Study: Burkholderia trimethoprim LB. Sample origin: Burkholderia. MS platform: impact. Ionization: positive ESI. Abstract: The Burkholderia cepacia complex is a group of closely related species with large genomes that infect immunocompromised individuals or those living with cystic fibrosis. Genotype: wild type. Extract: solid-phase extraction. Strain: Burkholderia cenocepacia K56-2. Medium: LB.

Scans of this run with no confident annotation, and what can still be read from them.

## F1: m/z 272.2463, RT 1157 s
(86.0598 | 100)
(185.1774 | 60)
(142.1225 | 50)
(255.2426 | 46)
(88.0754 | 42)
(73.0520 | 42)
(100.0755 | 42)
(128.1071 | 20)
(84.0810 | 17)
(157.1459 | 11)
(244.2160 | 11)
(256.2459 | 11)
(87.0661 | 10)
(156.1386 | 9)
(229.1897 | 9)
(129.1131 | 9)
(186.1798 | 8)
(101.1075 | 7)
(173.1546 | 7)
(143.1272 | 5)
Fragments with one fitting formula: 101.1075 C5H13N2+. Formula: undetermined. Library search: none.

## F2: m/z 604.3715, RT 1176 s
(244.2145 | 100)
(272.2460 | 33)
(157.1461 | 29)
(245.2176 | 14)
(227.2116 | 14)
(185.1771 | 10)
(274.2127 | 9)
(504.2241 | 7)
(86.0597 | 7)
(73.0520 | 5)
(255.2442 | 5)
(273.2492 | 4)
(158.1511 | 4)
Fragments with one fitting formula: 86.0597 C4H8NO+. Formula: undetermined. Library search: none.

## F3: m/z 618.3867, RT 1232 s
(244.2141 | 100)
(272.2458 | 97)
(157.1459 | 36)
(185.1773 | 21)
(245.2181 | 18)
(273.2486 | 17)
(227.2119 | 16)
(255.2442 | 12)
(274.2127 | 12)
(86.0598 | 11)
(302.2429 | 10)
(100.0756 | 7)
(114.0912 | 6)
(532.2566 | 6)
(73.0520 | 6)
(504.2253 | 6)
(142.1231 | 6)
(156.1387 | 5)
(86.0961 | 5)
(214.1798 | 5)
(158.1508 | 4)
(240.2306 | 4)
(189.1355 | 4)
Fragments with one fitting formula: 114.0912 C6H12NO+, 100.0756 C5H10NO+, 86.0598 C4H8NO+. Formula: undetermined. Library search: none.

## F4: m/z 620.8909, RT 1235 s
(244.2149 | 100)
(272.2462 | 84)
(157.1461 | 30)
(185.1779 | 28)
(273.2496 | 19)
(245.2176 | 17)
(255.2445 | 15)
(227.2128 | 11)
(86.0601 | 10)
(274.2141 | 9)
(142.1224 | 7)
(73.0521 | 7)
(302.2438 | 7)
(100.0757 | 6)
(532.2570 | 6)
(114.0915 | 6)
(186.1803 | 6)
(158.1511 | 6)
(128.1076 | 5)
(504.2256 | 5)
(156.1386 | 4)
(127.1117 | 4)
Fragments with one fitting formula: 142.1224 C8H16NO+, 114.0915 C6H12NO+, 100.0757 C5H10NO+, 86.0601 C4H8NO+. Formula: undetermined. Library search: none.

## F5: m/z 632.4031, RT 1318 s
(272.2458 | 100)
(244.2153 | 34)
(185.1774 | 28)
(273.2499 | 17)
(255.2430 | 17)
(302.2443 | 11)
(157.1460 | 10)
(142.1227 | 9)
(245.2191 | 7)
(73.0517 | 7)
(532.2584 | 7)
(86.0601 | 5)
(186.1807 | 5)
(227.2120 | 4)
Fragments with one fitting formula: 142.1227 C8H16NO+, 86.0601 C4H8NO+. Formula: undetermined. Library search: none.
